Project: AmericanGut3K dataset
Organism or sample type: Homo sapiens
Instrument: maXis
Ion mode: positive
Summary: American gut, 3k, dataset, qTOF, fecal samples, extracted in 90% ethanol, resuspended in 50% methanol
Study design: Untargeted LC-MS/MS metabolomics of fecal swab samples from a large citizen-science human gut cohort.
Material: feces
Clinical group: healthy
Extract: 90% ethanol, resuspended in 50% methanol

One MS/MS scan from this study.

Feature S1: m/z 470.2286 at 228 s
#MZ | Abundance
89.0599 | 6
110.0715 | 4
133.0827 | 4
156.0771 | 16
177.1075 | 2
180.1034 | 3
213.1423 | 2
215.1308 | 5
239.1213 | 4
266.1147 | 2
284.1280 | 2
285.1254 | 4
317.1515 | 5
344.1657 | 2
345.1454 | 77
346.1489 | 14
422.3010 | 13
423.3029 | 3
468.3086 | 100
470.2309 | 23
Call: Ion formula probably C25H32N3O6+. Another ion of the same compound would help confirm this.
